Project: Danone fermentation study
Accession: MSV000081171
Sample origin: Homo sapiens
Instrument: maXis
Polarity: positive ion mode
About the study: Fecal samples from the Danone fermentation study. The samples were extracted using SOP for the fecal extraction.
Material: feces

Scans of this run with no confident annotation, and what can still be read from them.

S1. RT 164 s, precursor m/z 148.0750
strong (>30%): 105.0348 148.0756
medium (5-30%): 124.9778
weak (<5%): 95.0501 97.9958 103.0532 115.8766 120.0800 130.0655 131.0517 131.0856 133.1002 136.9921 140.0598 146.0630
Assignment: Ion formula C9H10NO+; adduct and structure open. A better scan would help confirm this.

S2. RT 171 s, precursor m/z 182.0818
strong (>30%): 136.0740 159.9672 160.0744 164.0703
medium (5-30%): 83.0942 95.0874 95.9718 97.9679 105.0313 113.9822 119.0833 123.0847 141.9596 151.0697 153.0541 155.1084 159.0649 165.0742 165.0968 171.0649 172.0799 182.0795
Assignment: Ion formula C9H12NO3+; adduct and structure open. A better scan would help confirm this. Some main peaks are unassigned, so the spectrum may be mixed.

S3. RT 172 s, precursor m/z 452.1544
strong (>30%): 185.0803 [C9H13O4+] 452.1557 [C21H26NO10+ (precursor)]
medium (5-30%): 125.0589 [C7H9O2+] 133.0630 153.0313 153.0517 154.0633 170.0596 [C11H8NO+] 172.9577 186.0817 230.0127 238.0383 250.0652 256.0511 268.0825 270.1768 342.0562 345.0236 408.1498 413.0455 418.1215 450.2497
Assignment: Ion formula probably C21H26NO10+. A better scan would help confirm this.

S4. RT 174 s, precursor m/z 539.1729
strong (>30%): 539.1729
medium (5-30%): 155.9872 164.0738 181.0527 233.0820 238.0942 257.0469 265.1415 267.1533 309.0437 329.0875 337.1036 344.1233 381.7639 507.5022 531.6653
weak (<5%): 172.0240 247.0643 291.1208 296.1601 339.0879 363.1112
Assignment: Low-mass fragments fit 172.0240 C6H6NO5+.

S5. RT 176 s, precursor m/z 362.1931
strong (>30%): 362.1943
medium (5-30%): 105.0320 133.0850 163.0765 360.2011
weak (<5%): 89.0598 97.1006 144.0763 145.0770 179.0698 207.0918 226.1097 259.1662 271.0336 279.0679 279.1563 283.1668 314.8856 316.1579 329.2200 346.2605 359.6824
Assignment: Low-mass fragments fit 144.0763 C5H10N3O2+, 89.0598 C4H9O2+. Commonly read as 89.0598 (polyethylene glycol unit), though other structures fit.

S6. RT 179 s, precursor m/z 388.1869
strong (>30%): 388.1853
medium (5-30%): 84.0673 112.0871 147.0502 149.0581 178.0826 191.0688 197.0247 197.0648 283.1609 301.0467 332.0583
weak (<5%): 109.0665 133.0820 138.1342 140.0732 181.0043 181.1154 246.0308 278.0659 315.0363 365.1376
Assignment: Low-mass fragments fit 112.0871 C5H10N3+.

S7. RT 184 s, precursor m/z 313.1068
strong (>30%): 149.0590 [C9H9O2+ loss of C9H8O3]
medium (5-30%): 105.0331 [C7H5O+] 107.0486 [C7H7O+] 133.0659 150.0628 267.1043 295.0965 [C18H15O4+ loss of H2O]
weak (<5%): 145.0661 149.0095 165.0709 169.0681 210.0692 221.1004 225.0913 236.0980 296.1055 311.1865
Assignment: Ion C18H17O5+, likely [M+H]+ of C18H16O5; structure open. A better scan would help confirm this.

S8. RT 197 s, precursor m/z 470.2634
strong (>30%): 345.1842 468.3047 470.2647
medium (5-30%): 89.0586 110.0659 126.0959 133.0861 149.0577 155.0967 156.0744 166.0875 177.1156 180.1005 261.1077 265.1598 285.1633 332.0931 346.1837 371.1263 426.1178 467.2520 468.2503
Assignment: Ion formula probably C26H36N3O5+. A better scan would help confirm this.

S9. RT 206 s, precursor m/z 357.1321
strong (>30%): 131.0478 145.0645 [C10H9O+] 149.0590 [C9H9O2+] 173.0591 [C11H9O2+ loss of C9H12O4] 321.1140
medium (5-30%): 107.0503 117.0668 125.0957 [C8H13O+] 132.0534 155.0554 [C4H11O6+] 157.0649 [C11H9O+] 163.0390 [C9H7O3+ loss of C11H14O3] 163.0782 174.0620 191.0698 [C11H11O3+ loss of C9H10O3] 251.1076 [C17H15O2+ loss of C3H6O4] 279.0942 293.1218 322.1138 339.1190 355.2811 357.1299 [C20H21O6+ (precursor)]
Assignment: Ion C20H21O6+, likely [M+H]+ of C20H20O6; structure open. A better scan would help confirm this.

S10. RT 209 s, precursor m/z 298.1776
strong (>30%): 83.0849 [C6H11+] 126.0906 [C7H12NO+ loss of C10H13NaO]
medium (5-30%): 108.0824 123.0446 [C7H7O2+ loss of C10H18NNa] 125.0855 127.0939 152.0748 160.0739 [C8H11NNaO+ loss of C9H14O] 166.0879 178.0793 183.0864 199.0761 211.0781 211.1229 213.1410 225.0927 239.1557 270.1438 272.1523 279.1324 281.1535 285.1632
Assignment: Ion formula probably C17H25NNaO2+. A better scan would help confirm this.
Chance of each structure for C17H25NO2 [M+Na]+: 13% Menthyl anthranilate, CC1CCC(C(C)C)C(OC(=O)c2ccccc2N)C1; 87% not listed

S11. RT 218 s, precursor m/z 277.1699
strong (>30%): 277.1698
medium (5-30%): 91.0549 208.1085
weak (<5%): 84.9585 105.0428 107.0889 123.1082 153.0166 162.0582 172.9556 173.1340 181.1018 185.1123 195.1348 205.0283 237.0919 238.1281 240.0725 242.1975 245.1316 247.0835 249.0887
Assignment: Ion formula probably C19H21N2+.

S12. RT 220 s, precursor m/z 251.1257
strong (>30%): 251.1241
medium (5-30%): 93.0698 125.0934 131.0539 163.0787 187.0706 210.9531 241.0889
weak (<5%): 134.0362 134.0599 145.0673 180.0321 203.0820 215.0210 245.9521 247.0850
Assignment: Ion formula probably C12H20NaO4+. A better scan would help confirm this.

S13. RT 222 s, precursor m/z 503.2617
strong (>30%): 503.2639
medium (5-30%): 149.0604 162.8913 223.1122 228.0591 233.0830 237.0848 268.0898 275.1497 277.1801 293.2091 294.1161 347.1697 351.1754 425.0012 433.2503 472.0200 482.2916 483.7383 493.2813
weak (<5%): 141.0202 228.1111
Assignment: Ion formula probably C26H40NaO8+. A better scan would help confirm this.

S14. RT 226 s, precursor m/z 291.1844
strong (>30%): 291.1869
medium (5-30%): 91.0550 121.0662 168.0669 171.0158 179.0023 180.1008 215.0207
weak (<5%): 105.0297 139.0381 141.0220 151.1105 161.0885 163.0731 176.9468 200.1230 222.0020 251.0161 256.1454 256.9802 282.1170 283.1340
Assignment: Ion formula probably C20H23N2+. A better scan would help confirm this.

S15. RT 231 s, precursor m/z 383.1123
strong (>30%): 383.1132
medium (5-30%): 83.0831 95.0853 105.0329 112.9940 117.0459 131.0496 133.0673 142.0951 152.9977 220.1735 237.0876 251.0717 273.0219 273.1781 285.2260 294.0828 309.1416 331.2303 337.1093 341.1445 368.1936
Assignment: Ion formula probably C21H19O7+.

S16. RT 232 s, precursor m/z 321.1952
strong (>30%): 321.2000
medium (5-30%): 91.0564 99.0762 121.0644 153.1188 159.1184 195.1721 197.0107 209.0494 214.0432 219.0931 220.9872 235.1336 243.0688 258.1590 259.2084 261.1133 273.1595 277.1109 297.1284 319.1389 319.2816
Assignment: Low-mass fragments fit 121.0644 C8H9O+.

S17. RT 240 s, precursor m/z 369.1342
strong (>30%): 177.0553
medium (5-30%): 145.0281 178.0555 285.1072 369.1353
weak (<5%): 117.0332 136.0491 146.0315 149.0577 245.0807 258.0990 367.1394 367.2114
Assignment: No confident match or formula.

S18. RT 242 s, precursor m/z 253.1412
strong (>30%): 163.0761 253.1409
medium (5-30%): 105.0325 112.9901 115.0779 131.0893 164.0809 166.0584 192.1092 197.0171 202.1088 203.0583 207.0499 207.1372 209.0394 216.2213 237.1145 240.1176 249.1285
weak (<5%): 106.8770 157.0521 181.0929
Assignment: Ion formula probably C12H22NaO4+.

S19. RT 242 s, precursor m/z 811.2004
strong (>30%): 106.0291 [C6H4NO+] 811.1947 [C42H31N6O12+ (precursor)]
medium (5-30%): 83.0513 95.0848 [C7H11+] 107.0326 121.1020 [C9H13+] 124.0395 [C6H6NO2+] 133.0663 159.1173 [C12H15+] 171.1224 173.1318 229.0589 257.1546 287.1215 305.1313 369.1952 391.0982 583.2258 689.1909 729.2893 730.3142 730.3414
Assignment: Ion C42H31N6O12+, likely [M+H]+ of C42H30N6O12; structure open. Likely class: Carboxylic acids and derivatives.
Chance of each structure for C42H30N6O12 [M+H]+: 46% inositol hexanicotinate, O=C(OC1C(OC(=O)c2cccnc2)C(OC(=O)c2cccnc2)C(OC(=O)c2cccnc2)C(OC(=O)c2cccnc2)C1OC(=O)c1cccnc1)c1cccnc1; 11% O=C(OC1C(OC(=O)c2cccnc2)C(OC(=O)c2cccnc2)C(OC(=O)c2cccnc2)C(OC(=O)c2cccnc2)C1OC(=O)c1cccnc1)c1ccncc1; 9% O=C(OC1C(OC(=O)c2cccnc2)C(OC(=O)c2cccnc2)C(OC(=O)c2ccccn2)C(OC(=O)c2cccnc2)C1OC(=O)c1cccnc1)c1cccnc1; 34% not listed

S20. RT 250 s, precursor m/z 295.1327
strong (>30%): 107.0497 [C7H7O+ loss of C12H12O2] 189.0907 [C12H13O2+ loss of C7H6O] 295.1330 [C19H19O3+ (precursor)]
medium (5-30%): 99.0817 105.0338 [C7H5O+ loss of C12H14O2] 108.0530 131.0502 133.0741 134.1056 147.0824 149.0584 151.0307 161.0905 179.0013 195.0688 209.1245 215.0194 219.1826 273.0363 277.1874 283.0276 291.1150
Assignment: Ion C19H19O3+, likely [M+H]+ of C19H18O3; structure open.
Chance of each structure for C19H18O3 [M+H]+: 22% 1,7-bis(4-hydroxyphenyl)hepta-4E-6E-dien-3-one, O=C(C=CC=Cc1ccc(O)cc1)CCc1ccc(O)cc1; 78% not listed

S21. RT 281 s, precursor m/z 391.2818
strong (>30%): 215.1811 327.2647 [C21H36NaO+ loss of CH2O2 + H2O] 355.2657 373.2721 [C22H38NaO3+ loss of H2O]
medium (5-30%): 109.0651 [C7H9O+] 157.1003 [C12H13+] 159.1157 172.9594 193.1231 [C12H17O2+ loss of C10H23NaO2] 197.0050 199.1470 201.1636 [C15H21+ loss of C7H19NaO4] 261.1834 [C15H26NaO2+ loss of C7H14O2] 279.2208 309.2545 319.2423 328.2680 356.2632 374.2723 389.2411 389.2799 391.2850 [C22H40NaO4+ (precursor)]
Assignment: Ion formula probably C22H40NaO4+.

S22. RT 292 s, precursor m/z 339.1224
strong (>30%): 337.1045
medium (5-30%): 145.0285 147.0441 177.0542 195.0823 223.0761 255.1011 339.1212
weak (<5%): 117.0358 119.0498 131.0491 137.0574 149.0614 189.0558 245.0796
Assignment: Ion formula C20H19O5+; adduct and structure open.
